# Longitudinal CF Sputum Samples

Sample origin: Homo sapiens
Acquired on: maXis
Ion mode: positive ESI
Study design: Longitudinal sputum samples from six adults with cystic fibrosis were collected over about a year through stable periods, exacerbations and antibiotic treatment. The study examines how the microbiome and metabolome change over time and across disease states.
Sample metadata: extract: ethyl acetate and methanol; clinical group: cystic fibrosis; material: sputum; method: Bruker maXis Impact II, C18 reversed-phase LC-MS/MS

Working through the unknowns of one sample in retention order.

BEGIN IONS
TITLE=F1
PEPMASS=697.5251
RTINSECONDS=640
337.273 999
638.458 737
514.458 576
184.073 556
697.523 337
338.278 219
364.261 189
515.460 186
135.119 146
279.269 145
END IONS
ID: Composition C37H75N2NaO6P+; not identified further. Confidence 0.92.
Assigned peaks: 279.269 C19H35O+; 697.523 C37H75N2NaO6P+ (precursor)

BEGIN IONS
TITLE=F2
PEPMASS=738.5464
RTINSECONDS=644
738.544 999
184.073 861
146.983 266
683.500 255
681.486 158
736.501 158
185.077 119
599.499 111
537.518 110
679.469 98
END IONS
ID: Tentatively the lipid PC O-34:5 (C42H76NO7P, [M+H]+). A better scan would help confirm this. Confidence 0.69.
Assigned peaks: 599.499 C39H67O4+; 679.469 C39H68O7P+ (C3H9N lost); 681.486 C39H70O7P+ (C3H7N lost); 683.500 C39H72O7P+ (C3H5N lost); 738.544 C42H77NO7P+ (precursor)

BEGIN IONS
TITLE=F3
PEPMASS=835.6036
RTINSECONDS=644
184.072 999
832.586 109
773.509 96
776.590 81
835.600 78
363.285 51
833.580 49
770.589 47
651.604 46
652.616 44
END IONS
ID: Probably PC 40:6, C48H84NO8P, as [M+H]+. The selected precursor is its M+1 isotope peak. Confidence 0.80.

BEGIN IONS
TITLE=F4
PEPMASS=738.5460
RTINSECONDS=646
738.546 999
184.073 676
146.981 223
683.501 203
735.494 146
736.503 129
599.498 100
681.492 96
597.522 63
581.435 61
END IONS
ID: Best ion formula, uncertain: C42H77NO7P+. A better scan would help confirm this. Confidence 0.72.
Assigned peaks: 581.435 C34H62O5P+; 597.522 C40H69O3+; 683.501 C39H72O7P+ (C3H5N lost); 738.546 C42H77NO7P+ (precursor)

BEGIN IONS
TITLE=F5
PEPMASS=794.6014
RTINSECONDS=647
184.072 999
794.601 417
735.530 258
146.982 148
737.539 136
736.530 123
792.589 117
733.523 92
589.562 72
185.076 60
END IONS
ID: Probably PC O-38:5, C46H84NO7P, as [M+H]+. A better scan would help confirm this. Confidence 0.76.
Assigned peaks: 735.530 C43H76O7P+ (C3H9N lost); 736.530 C42H75NO7P+ (C4H10 lost); 737.539 C42H76NO7P+•; 794.601 C46H85NO7P+ (precursor)

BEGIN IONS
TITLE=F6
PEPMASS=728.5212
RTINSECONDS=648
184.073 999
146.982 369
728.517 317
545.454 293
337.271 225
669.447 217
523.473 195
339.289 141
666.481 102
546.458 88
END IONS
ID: Likely formula C40H74NO8P ([M+H]+, ion C40H75NO8P+). Class: Glycerophospholipids. Confidence 0.88.
Assigned peaks: 339.289 C21H39O3+; 523.473 C33H63O4+; 545.454 C35H61O4+; 666.481 C38H69NO6P+ (C2H6O2 lost); 669.447 C37H66O8P+ (C3H9N lost); 728.517 C40H75NO8P+ (precursor)

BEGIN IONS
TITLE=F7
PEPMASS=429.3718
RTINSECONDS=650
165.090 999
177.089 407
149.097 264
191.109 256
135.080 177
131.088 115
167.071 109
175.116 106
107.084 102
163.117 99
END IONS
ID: Best ion formula, uncertain: C29H49O2+.

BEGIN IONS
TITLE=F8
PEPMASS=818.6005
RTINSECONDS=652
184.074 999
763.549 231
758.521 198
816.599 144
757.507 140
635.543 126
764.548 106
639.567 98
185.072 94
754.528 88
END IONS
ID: Tentatively the lipid PC O-40:7 (C48H84NO7P, [M+H]+). Confidence 0.58.
Assigned peaks: 639.567 C43H75O3+; 758.521 C45H75O7P+•; 763.549 C44H78NO7P+•; 764.548 C48H77O5P+•

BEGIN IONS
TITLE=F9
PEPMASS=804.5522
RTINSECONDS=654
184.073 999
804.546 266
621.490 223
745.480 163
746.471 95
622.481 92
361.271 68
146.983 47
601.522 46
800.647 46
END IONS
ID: Probably PC 38:7, C46H78NO8P, as [M+H]+. Confidence 0.89.
Assigned peaks: 146.983 C4H4O4P+; 361.271 C23H37O3+; 745.480 C43H70O8P+ (C3H9N lost); 746.471 C42H69NO8P+ (C4H10 lost); 804.546 C46H79NO8P+ (precursor)

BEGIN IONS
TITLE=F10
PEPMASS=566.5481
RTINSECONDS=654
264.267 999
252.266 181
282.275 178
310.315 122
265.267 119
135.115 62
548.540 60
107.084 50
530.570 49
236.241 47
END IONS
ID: Tentatively the lipid Cer 36:1;O2 (C36H71NO3, [M+H]+). A better scan would help confirm this. Confidence 0.61.
Assigned peaks: 264.267 C18H34N+; 548.540 C36H70NO2+ (H2O lost)

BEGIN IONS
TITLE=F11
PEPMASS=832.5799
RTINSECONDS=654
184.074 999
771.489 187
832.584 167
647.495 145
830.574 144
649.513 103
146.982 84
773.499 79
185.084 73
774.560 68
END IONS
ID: Probably PC 40:7, C48H82NO8P, as [M+H]+. A better scan would help confirm this. Confidence 0.82.
Assigned peaks: 647.495 C36H72O7P+; 832.584 C48H83NO8P+ (precursor)

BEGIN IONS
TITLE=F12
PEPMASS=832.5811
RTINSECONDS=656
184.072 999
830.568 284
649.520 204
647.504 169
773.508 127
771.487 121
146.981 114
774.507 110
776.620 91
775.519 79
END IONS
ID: Probably PC 40:7, C48H82NO8P, as [M+H]+. A better scan would help confirm this. Confidence 0.82.
Assigned peaks: 773.508 C45H74O8P+ (C3H9N lost); 774.507 C44H73NO8P+ (C4H10 lost)

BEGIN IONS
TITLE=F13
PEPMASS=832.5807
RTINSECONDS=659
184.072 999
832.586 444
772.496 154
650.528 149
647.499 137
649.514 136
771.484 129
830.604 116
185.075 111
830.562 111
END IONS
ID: Likely formula C48H82NO8P ([M+H]+, ion C48H83NO8P+). Confidence 0.80.

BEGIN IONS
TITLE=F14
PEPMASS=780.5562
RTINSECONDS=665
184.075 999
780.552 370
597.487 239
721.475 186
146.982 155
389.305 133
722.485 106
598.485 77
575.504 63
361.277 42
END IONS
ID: Best ion formula, uncertain: C42H80NNaO8P+. Class: Glycerophospholipids. Confidence 0.62.
Assigned peaks: 146.982 C2H5NaO4P+; 389.305 C25H41O3+; 575.504 C37H67O4+; 721.475 C39H71NaO8P+ (C3H9N lost); 722.485 C39H72NaO8P+•; 780.552 C42H80NNaO8P+ (precursor)

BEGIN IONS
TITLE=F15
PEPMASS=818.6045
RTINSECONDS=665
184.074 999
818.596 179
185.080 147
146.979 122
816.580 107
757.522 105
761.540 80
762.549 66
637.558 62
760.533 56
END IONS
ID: Likely formula C48H84NO7P ([M+H]+, ion C48H85NO7P+). Confidence 0.84.

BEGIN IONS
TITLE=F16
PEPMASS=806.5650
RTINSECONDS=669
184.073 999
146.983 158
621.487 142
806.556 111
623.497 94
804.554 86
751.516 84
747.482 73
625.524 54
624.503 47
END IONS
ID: Likely formula C46H80NO8P ([M+H]+, ion C46H81NO8P+). Confidence 0.87.
Assigned peaks: 146.983 C4H4O4P+

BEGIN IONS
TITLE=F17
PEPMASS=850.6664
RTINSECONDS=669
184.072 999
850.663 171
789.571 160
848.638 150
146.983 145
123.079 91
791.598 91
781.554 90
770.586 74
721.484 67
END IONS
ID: Best ion formula, uncertain: C50H93NO7P+. Class: Glycerophospholipids. Confidence 0.83.
Assigned peaks: 146.983 C4H4O4P+; 770.586 C47H81NO5P+ (C3H12O2 lost); 791.598 C47H84O7P+ (C3H9N lost); 850.663 C50H93NO7P+ (precursor)

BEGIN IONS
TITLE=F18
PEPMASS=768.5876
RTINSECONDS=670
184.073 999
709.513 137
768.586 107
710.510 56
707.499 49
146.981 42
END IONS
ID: Best ion formula, uncertain: C44H83NO7P+. A better scan would help confirm this. Confidence 0.73.
Assigned peaks: 709.513 C41H74O7P+ (C3H9N lost); 710.510 C40H73NO7P+ (C4H10 lost); 768.586 C44H83NO7P+ (precursor)

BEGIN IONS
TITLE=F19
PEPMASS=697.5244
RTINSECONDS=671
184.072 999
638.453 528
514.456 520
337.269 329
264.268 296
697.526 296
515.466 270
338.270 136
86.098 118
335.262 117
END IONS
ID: Tentatively the lipid SM 34:4;O2 (C39H73N2O6P, [M+H]+). Confidence 0.60.
Assigned peaks: 264.268 C18H34N+; 638.453 C36H65NO6P+ (C3H9N lost); 697.526 C39H74N2O6P+ (precursor)

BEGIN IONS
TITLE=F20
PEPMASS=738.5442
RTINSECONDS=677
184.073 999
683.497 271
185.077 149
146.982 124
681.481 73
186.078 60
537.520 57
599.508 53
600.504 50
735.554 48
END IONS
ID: Likely formula C42H76NO7P ([M+H]+, ion C42H77NO7P+). Class: Glycerophospholipids. Confidence 0.89.
Assigned peaks: 537.520 C35H69O3+; 681.481 C39H70O7P+ (C3H7N lost); 683.497 C39H72O7P+ (C3H5N lost)

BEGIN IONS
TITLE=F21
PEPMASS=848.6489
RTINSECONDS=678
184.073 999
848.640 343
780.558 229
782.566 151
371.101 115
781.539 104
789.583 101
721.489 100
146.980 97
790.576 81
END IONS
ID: Tentatively the lipid PC O-42:6 (C50H90NO7P, [M+H]+). Confidence 0.58.
Assigned peaks: 789.583 C47H82O7P+ (C3H9N lost); 790.576 C46H81NO7P+ (C4H10 lost)

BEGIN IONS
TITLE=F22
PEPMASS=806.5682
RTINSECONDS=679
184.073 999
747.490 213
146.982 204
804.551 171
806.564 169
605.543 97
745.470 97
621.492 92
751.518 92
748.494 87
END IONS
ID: Likely formula C46H80NO8P ([M+H]+, ion C46H81NO8P+). Class: Glycerophospholipids. Confidence 0.83.
Assigned peaks: 747.490 C43H72O8P+ (C3H9N lost); 806.564 C46H81NO8P+ (precursor)

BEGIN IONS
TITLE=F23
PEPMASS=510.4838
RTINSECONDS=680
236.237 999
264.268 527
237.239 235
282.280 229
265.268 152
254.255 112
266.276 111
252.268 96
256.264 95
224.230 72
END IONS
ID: Tentatively the lipid Cer 32:1;O2 (C32H63NO3, [M+H]+). A better scan would help confirm this. Confidence 0.65.
Assigned peaks: 236.237 C16H30N+; 252.268 C17H34N+; 256.264 C16H34NO+; 264.268 C18H34N+; 282.280 C18H36NO+

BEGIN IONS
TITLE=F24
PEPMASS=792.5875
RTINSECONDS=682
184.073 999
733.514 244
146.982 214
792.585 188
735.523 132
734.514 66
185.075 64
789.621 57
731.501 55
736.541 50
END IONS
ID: Tentatively the lipid PC O-38:6 (C46H82NO7P, [M+H]+). A better scan would help confirm this. Confidence 0.68.
Assigned peaks: 733.514 C43H74O7P+ (C3H9N lost); 734.514 C42H73NO7P+ (C4H10 lost); 735.523 C42H74NO7P+•; 792.585 C46H83NO7P+ (precursor)

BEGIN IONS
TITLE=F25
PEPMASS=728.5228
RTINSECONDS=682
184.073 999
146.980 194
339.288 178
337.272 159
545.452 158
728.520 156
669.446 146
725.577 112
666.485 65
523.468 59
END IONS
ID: Likely formula C40H74NO8P ([M+H]+, ion C40H75NO8P+). Class: Glycerophospholipids. Confidence 0.87.
Assigned peaks: 337.272 C21H37O3+; 339.288 C21H39O3+; 523.468 C33H63O4+; 545.452 C35H61O4+; 666.485 C38H69NO6P+ (C2H6O2 lost); 669.446 C37H66O8P+ (C3H9N lost); 728.520 C40H75NO8P+ (precursor)

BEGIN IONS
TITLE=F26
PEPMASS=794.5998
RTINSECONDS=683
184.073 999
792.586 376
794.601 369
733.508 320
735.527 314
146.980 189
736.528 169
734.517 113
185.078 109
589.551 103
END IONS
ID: Probably PC O-38:5, C46H84NO7P, as [M+H]+. A better scan would help confirm this. Confidence 0.72.
Assigned peaks: 589.551 C39H73O3+; 735.527 C43H76O7P+ (C3H9N lost); 736.528 C42H75NO7P+ (C4H10 lost); 794.601 C46H85NO7P+ (precursor)

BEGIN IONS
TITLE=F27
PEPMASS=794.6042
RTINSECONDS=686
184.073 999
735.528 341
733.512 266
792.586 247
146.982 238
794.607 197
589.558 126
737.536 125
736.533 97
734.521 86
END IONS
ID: Likely formula C46H84NO7P ([M+H]+, ion C46H85NO7P+). Class: Glycerophospholipids. A better scan would help confirm this. Confidence 0.84.
Assigned peaks: 735.528 C43H76O7P+ (C3H9N lost); 737.536 C42H76NO7P+•; 794.607 C46H85NO7P+ (precursor)

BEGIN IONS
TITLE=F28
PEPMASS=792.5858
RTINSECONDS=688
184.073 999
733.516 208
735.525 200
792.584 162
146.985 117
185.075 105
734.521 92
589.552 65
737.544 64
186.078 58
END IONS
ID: Tentatively the lipid PC O-38:6 (C46H82NO7P, [M+H]+). A better scan would help confirm this. Confidence 0.69.
Assigned peaks: 146.985 C4H4O4P+; 589.552 C39H73O3+; 733.516 C43H74O7P+ (C3H9N lost); 737.544 C43H78O7P+ (C3H5N lost); 792.584 C46H83NO7P+ (precursor)

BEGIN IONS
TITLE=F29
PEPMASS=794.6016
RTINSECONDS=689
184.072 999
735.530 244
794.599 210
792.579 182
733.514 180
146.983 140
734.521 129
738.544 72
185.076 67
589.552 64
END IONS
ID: Likely formula C46H84NO7P ([M+H]+, ion C46H85NO7P+). A better scan would help confirm this. Confidence 0.78.
Assigned peaks: 146.983 C4H4O4P+; 589.552 C39H73O3+; 734.521 C43H75O7P+•; 735.530 C43H76O7P+ (C3H9N lost); 738.544 C42H77NO7P+ (C4H8 lost); 794.599 C46H85NO7P+ (precursor)

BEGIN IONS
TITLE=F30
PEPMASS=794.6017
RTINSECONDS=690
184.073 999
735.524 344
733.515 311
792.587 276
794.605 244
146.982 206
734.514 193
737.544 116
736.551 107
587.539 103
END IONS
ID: Composition C46H85NO7P+; not identified further. A better scan would help confirm this.

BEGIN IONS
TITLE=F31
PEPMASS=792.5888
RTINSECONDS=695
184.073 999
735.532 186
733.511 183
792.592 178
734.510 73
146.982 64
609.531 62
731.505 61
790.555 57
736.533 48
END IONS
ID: Likely formula C46H82NO7P ([M+H]+, ion C46H83NO7P+). Class: Glycerophospholipids. Confidence 0.92.
Assigned peaks: 733.511 C43H74O7P+ (C3H9N lost); 734.510 C42H73NO7P+ (C4H10 lost); 735.532 C43H76O7P+ (C3H7N lost); 792.592 C46H83NO7P+ (precursor)

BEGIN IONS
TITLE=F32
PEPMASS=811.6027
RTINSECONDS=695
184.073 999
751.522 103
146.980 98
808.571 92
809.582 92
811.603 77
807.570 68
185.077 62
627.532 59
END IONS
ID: Probably PC 38:4, C46H84NO8P, as [M+H]+. The selected precursor is its M+1 isotope peak. Confidence 0.75.

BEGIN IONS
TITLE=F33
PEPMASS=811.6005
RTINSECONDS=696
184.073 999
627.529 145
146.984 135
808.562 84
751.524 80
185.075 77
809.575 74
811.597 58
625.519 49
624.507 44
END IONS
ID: Probably PC 38:4, C46H84NO8P, as [M+H]+. The selected precursor is its M+1 isotope peak. Confidence 0.78.

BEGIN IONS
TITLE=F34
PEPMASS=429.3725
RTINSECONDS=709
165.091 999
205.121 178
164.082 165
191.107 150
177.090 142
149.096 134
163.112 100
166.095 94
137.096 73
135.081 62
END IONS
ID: Likely formula C29H48O2 ([M+H]+, ion C29H49O2+). Class: Prenol lipids. Confidence 0.80.
Structure candidates for C29H48O2 [M+H]+, most likely first: 30% C=C(C)CCCC(C)CCCC(C)CCCC1(C)CCc2c(C)c(O)c(C)c(C)c2O1; 5% Cc1c(C)c2c(c(C)c1O)CCC(C)(CCCC(C)CCCC(C)CCC1CC1C)O2; 3% C=C(C)C(CCC(C)CCCC(C)C)CCC1(C)CCc2c(C)c(O)c(C)c(C)c2O1; 62% none of these
Assigned peaks: 135.081 C9H11O+; 137.096 C9H13O+; 149.096 C10H13O+; 163.112 C11H15O+; 164.082 C10H12O2+•; 165.091 C10H13O2+; 177.090 C11H13O2+; 191.107 C12H15O2+; 205.121 C13H17O2+
